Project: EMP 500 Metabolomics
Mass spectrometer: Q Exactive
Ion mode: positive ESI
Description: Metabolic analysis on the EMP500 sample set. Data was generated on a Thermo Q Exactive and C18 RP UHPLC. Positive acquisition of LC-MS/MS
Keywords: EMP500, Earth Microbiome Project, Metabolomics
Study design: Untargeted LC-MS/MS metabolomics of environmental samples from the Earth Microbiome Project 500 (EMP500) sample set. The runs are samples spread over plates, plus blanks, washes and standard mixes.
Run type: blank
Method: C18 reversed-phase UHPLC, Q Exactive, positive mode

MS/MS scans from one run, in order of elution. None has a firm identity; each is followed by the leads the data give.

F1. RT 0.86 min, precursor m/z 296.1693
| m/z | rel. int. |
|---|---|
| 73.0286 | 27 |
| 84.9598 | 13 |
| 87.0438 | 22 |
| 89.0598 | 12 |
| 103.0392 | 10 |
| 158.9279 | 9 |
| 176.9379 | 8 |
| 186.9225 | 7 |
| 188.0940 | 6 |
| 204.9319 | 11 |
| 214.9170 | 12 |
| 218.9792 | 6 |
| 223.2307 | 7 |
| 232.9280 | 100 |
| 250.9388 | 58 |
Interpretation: Tentative composition C12H26NO7+. Some main peaks are unassigned, so the spectrum may be mixed.

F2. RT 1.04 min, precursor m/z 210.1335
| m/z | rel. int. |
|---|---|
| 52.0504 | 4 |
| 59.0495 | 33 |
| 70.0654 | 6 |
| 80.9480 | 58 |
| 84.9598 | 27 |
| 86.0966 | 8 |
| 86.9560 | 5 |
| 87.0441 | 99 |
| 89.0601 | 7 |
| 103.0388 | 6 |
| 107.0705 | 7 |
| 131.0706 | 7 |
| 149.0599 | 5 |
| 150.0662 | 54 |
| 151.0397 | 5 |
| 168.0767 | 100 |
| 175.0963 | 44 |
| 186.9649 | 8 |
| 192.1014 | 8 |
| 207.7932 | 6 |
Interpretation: Likely formula C8H16O5 ([M+NH4]+, ion C8H20NO5+). Some main peaks are unassigned, so the spectrum may be mixed.

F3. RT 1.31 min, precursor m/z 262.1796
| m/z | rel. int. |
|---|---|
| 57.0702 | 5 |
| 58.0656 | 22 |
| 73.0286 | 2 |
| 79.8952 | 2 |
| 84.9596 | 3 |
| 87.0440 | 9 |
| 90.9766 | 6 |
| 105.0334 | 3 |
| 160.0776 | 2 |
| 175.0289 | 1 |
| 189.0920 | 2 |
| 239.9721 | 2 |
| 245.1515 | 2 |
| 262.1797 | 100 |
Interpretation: Tentative composition C16H24NO2+.
Peak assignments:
  262.1797 = precursor
  105.0334 = C7H5O+
  87.0440 = C4H7O2+
  73.0286 = C3H5O2+
  58.0656 = C3H8N+
  57.0702 = C4H9+

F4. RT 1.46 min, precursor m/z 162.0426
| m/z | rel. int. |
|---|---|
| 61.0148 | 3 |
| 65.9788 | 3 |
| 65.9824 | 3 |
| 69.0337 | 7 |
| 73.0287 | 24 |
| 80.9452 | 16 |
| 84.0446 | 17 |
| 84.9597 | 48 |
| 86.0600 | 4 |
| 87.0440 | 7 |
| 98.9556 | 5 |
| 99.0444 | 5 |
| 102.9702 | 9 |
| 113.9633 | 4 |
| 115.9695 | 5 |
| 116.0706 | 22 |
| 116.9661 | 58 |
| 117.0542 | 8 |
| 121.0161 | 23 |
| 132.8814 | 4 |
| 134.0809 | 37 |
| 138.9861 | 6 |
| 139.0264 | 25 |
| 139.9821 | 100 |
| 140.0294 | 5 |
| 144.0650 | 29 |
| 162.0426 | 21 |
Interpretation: Low-mass fragments fit 99.0444 C5H7O2+, 87.0440 C4H7O2+, 84.0446 C4H6NO+, 69.0337 C4H5O+. Possible markers: 84.0446 (glutamate or glutamine fragment). No confident formula. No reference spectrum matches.

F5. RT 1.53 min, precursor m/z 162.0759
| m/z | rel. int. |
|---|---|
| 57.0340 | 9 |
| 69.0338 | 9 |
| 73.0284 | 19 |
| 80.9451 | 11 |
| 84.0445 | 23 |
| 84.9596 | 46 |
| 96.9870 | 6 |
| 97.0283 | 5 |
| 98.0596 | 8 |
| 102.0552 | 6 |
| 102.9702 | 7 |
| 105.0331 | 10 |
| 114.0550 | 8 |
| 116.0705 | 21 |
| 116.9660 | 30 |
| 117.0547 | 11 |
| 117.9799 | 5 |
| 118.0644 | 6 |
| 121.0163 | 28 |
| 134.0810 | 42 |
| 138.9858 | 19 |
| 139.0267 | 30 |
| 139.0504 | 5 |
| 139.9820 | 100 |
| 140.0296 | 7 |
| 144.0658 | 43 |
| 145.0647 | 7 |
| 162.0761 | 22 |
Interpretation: Composition C6H12NO4+; not identified further. This scan alone may not settle the call.

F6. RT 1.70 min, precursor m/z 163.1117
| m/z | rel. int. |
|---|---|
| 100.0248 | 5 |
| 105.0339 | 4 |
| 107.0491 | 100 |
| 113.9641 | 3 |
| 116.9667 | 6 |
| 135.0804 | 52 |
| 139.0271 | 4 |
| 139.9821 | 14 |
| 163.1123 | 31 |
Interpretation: Composition C11H15O+; not identified further. This scan alone may not settle the call.
Peak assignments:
  163.1123 = precursor
  135.0804 = C9H11O+ (C2H4 lost)
  107.0491 = C7H7O+ (C4H8 lost)

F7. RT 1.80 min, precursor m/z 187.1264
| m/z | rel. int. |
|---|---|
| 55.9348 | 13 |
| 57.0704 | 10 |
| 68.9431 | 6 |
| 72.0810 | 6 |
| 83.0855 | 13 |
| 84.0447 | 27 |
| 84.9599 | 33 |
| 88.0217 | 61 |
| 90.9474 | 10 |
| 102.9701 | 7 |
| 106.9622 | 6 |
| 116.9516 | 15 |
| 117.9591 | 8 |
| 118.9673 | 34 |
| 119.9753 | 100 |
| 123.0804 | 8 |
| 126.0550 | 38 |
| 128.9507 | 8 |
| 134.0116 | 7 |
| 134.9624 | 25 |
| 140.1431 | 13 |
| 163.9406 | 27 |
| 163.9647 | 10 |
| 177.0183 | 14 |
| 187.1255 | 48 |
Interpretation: Reads as inorganic or metal-containing ion.

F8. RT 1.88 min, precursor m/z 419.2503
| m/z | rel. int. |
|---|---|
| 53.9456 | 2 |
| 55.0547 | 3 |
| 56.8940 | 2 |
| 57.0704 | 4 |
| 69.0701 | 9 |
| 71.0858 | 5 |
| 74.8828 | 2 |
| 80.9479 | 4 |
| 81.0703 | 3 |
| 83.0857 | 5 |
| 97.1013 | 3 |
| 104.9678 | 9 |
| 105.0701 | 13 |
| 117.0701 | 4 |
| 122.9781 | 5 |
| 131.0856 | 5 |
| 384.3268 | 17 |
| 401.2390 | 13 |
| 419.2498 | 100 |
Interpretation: Low-mass fragments fit 131.0856 C10H11+, 117.0701 C9H9+, 105.0701 C8H9+, 97.1013 C7H13+, 83.0857 C6H11+, 81.0703 C6H9+, 71.0858 C5H11+, 69.0701 C5H9+, 57.0704 C4H9+, 55.0547 C4H7+. No confident formula. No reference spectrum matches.

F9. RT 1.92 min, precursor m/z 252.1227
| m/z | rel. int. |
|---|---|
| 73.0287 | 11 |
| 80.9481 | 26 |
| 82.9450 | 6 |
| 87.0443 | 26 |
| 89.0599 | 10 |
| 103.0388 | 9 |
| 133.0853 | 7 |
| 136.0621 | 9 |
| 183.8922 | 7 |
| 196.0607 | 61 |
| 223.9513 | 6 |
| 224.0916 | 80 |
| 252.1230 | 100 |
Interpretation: Tentatively CCOC(=O)c1cc(C(=O)OCC)c(C)nc1C or a related isomer (C13H17NO4, [M+H]+).
Peak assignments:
  252.1230 = precursor
  224.0916 = C11H14NO4+ (C2H4 lost)
  196.0607 = C9H10NO4+ (C4H8 lost)
  133.0853 = C6H13O3+
  103.0388 = C4H7O3+
  89.0599 = C4H9O2+
  87.0443 = C4H7O2+
  73.0287 = C3H5O2+
Candidates, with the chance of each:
  CCOC(=O)c1cc(C(=O)OCC)c(C)nc1C as [M+H]+: 0.45
  diethyl 1-ethylpyridin-1-ium-3,5-dicarboxylate, CCOC(=O)c1cc(C(=O)OCC)c[n+](CC)c1 as [M]+: 0.06
  none of these: 0.49

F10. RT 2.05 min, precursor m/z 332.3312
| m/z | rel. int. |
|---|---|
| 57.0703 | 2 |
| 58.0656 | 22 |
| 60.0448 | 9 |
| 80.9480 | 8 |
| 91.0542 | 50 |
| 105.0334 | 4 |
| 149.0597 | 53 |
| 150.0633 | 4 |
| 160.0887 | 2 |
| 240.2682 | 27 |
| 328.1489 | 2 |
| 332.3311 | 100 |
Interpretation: Composition C23H42N+; not identified further. Class: Benzene and substituted derivatives.
Peak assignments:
  332.3311 = precursor
  240.2682 = C16H34N+ (C7H8 lost)
  91.0542 = C7H7+
  58.0656 = C3H8N+

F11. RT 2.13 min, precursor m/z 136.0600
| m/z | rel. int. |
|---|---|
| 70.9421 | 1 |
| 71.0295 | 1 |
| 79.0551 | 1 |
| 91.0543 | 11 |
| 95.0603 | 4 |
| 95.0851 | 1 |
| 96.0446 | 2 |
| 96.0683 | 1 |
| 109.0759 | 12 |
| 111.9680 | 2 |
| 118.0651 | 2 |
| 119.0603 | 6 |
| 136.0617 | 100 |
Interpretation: No confident formula. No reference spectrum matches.

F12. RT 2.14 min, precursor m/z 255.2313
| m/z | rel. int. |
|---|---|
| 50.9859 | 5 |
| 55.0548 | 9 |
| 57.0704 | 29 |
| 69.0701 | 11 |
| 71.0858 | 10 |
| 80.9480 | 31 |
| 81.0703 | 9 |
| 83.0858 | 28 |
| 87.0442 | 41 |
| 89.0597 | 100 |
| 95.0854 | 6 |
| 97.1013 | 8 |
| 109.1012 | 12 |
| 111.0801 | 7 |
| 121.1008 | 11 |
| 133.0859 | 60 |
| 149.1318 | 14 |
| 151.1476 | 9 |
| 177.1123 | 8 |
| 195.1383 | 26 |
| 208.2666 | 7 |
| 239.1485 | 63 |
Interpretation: Likely formula C16H30O2 ([M+H]+, ion C16H31O2+).
Peak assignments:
  151.1476 = C11H19+
  121.1008 = C9H13+
  111.0801 = C7H11O+
  109.1012 = C8H13+
  97.1013 = C7H13+
  95.0854 = C7H11+
  87.0442 = C4H7O2+
  83.0858 = C6H11+
  81.0703 = C6H9+
  71.0858 = C5H11+
  69.0701 = C5H9+
  57.0704 = C4H9+
  55.0548 = C4H7+

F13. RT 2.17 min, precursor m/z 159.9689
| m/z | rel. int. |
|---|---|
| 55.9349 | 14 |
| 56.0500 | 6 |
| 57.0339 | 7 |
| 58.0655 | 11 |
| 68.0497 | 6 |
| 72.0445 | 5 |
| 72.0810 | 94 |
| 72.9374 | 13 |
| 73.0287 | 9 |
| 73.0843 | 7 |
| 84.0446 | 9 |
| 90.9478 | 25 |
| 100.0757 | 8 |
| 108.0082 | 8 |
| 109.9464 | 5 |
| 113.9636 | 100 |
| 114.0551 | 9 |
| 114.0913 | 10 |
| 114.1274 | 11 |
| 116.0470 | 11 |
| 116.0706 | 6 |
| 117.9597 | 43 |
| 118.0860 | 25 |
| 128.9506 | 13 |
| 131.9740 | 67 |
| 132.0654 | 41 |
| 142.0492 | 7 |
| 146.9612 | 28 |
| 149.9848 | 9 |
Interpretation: Reads as inorganic or metal-containing ion. This scan alone may not settle the call.

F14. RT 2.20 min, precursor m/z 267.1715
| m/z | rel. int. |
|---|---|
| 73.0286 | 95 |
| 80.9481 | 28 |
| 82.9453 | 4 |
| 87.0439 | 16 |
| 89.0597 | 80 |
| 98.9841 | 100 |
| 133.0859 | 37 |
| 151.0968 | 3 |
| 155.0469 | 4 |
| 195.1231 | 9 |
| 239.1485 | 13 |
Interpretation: Tentatively Tributyl phosphate, CCCCOP(=O)(OCCCC)OCCCC or a related isomer (C12H27O4P, [M+H]+).

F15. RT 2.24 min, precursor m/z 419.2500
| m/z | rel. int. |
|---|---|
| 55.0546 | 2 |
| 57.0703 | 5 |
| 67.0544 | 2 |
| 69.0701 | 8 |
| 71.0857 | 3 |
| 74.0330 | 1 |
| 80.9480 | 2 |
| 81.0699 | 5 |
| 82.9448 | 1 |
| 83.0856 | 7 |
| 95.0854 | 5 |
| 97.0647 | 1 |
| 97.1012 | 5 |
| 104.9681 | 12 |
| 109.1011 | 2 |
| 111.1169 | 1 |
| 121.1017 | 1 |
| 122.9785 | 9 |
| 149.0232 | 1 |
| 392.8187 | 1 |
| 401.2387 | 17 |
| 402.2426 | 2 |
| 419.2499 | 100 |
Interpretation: Low-mass fragments fit 121.1017 C9H13+, 111.1169 C8H15+, 109.1011 C8H13+, 97.1012 C7H13+, 97.0647 C6H9O+, 95.0854 C7H11+, 83.0856 C6H11+, 81.0699 C6H9+, 71.0857 C5H11+, 69.0701 C5H9+, 67.0544 C5H7+, 57.0703 C4H9+, 55.0546 C4H7+. No confident formula. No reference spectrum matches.

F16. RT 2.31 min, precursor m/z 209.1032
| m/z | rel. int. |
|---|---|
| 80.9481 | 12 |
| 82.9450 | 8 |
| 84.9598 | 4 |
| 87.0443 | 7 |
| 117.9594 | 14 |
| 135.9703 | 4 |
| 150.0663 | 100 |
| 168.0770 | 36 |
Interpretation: Low-mass fragments fit 87.0443 C4H7O2+. Ranked ion formulas (unconfirmed): C9H13N4O2+ (62% of fragment height). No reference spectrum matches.
